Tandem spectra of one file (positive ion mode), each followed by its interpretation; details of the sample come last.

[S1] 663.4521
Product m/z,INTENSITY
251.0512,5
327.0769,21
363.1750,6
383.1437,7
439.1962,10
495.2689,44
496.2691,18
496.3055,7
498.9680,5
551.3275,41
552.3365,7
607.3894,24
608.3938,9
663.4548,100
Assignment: Losses from the precursor: C4H8 to 607.3894. Ion formula C42H64O4P+; adduct and structure open. A better scan would help confirm this. tR 10.1 min.

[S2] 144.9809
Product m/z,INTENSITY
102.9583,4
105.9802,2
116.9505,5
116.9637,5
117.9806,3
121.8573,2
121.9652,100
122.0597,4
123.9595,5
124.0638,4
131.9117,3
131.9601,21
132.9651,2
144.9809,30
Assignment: Likely inorganic or metal-containing ion. tR 10.2 min.

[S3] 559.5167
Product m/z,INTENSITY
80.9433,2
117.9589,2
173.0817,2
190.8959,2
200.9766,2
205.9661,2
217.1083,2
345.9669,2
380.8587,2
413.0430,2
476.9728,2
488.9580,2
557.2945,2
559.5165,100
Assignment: Ion formula probably C34H68N2NaO2+. This ion alone may not settle the call. tR 10.3 min.

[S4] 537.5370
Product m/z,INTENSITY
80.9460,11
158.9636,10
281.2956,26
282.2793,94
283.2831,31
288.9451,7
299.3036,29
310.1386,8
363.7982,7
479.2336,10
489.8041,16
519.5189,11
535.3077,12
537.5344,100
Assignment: Ion formula C34H69N2O2+; adduct and structure open. A better scan would help confirm this. tR 10.3 min.

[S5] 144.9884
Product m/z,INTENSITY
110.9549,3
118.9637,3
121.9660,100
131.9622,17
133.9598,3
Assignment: Likely inorganic or metal-containing ion. tR 10.4 min.

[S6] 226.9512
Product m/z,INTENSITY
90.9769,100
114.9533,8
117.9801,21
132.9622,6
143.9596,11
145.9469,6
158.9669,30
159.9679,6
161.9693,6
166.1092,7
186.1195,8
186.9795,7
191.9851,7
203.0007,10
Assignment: Likely inorganic or metal-containing ion. tR 10.4 min.

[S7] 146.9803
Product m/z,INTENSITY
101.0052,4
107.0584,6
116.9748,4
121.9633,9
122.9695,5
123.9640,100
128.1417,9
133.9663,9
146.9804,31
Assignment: Likely inorganic or metal-containing ion. tR 10.4 min.

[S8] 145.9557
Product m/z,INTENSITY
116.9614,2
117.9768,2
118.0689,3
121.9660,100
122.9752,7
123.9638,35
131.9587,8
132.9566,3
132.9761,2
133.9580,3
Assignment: Likely inorganic or metal-containing ion. tR 10.5 min.

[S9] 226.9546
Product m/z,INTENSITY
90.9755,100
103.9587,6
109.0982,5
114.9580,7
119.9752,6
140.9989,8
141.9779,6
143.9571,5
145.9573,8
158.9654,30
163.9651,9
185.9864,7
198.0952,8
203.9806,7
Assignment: Likely inorganic or metal-containing ion. A better scan would help confirm this. tR 10.5 min.

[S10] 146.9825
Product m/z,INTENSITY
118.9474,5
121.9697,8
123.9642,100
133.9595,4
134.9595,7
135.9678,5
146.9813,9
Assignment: Likely inorganic or metal-containing ion. tR 10.5 min.
